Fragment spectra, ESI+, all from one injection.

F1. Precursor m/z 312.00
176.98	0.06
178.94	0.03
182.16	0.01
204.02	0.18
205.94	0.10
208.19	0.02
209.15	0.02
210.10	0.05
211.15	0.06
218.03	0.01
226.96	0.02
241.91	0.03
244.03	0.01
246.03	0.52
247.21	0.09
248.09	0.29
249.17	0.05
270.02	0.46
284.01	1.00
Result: Reads as inorganic or metal-containing ion. This scan alone may not settle the call. tR 56.1 min. Collision energy 35.

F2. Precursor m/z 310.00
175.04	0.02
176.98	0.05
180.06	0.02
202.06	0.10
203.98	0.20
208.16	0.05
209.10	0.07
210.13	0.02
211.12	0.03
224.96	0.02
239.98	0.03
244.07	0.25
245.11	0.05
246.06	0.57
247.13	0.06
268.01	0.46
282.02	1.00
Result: Reads as inorganic or metal-containing ion. This scan alone may not settle the call. tR 56.1 min. Collision energy 35.

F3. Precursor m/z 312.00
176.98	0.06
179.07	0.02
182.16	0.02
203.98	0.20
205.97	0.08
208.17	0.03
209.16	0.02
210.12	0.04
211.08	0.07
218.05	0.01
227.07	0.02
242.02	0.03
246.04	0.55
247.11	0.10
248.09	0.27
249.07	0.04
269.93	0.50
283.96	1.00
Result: Reads as inorganic or metal-containing ion. This scan alone may not settle the call. tR 56.0 min. Collision energy 35.

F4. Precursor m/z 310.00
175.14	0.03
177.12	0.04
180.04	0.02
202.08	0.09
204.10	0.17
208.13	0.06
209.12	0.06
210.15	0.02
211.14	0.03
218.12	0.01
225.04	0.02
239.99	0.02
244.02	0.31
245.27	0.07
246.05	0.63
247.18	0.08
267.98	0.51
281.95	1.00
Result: Reads as inorganic or metal-containing ion. This scan alone may not settle the call. tR 56.0 min. Collision energy 35.

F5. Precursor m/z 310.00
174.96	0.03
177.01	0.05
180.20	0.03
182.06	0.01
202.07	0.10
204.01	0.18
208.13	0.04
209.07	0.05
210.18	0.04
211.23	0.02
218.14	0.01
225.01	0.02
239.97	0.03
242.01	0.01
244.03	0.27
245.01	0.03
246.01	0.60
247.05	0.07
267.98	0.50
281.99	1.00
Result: Reads as inorganic or metal-containing ion. This scan alone may not settle the call. tR 56.0 min. Collision energy 35.

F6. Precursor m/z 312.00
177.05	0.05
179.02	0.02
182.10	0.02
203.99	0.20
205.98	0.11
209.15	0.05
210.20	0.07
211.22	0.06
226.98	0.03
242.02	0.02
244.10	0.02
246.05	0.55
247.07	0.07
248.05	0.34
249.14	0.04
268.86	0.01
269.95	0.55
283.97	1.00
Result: Reads as inorganic or metal-containing ion. This scan alone may not settle the call. tR 55.9 min. Collision energy 35.

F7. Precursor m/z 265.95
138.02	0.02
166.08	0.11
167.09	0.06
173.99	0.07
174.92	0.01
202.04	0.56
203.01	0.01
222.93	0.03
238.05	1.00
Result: Reads as inorganic or metal-containing ion. This scan alone may not settle the call. tR 56.0 min. Collision energy 35.

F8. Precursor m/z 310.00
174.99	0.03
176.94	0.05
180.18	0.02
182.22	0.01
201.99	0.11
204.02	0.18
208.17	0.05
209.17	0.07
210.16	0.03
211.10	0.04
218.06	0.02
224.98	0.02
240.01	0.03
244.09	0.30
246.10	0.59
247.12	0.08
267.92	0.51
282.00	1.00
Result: Reads as inorganic or metal-containing ion. This scan alone may not settle the call. tR 56.0 min. Collision energy 35.

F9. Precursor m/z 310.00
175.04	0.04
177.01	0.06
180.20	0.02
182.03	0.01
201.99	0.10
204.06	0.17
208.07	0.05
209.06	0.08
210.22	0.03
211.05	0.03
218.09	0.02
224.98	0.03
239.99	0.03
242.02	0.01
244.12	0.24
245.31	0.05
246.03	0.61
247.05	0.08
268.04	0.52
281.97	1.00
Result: Reads as inorganic or metal-containing ion. This scan alone may not settle the call. tR 56.0 min. Collision energy 35.

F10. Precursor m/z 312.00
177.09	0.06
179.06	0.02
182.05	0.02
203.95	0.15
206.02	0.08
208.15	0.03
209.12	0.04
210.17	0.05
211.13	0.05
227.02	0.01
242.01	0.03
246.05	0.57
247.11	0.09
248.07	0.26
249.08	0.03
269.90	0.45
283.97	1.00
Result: Reads as inorganic or metal-containing ion. This scan alone may not settle the call. tR 56.0 min. Collision energy 35.

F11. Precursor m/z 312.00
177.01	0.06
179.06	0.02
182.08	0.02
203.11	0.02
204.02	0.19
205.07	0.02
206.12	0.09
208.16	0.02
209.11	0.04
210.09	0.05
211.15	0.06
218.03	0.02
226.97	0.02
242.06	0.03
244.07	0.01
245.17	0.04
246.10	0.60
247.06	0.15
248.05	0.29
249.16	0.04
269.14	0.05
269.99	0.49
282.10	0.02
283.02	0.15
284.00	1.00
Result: Reads as inorganic or metal-containing ion. This scan alone may not settle the call. tR 56.0 min. Collision energy 35.

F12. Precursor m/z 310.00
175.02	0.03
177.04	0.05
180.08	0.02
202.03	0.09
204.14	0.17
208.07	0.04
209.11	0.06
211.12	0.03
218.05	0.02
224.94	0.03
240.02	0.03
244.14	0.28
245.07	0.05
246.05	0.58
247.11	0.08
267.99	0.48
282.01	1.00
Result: Reads as inorganic or metal-containing ion. This scan alone may not settle the call. tR 55.9 min. Collision energy 35.

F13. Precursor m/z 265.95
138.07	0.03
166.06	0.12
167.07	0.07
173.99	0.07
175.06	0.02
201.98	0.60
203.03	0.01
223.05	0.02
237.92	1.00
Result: Reads as inorganic or metal-containing ion. This scan alone may not settle the call. tR 55.9 min. Collision energy 35.

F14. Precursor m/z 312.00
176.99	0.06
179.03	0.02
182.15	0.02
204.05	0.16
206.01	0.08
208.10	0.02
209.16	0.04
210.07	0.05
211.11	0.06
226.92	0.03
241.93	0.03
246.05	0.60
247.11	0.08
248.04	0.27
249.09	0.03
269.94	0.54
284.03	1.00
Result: Reads as inorganic or metal-containing ion. This scan alone may not settle the call. tR 56.0 min. Collision energy 35.

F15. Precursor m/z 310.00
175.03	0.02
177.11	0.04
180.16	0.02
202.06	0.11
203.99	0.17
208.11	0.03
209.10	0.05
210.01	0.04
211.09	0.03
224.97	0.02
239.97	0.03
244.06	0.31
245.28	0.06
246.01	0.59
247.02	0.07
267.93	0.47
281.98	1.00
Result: Reads as inorganic or metal-containing ion. This scan alone may not settle the call. tR 56.1 min. Collision energy 35.

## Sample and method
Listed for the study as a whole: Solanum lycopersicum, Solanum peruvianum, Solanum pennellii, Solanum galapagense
MS platform: LTQ-FT (Thermo Fisher Scientific)
Sample: tissue: fruit; cultivar: Micro-Tom; organism: Solanum lycopersicum
Dataset: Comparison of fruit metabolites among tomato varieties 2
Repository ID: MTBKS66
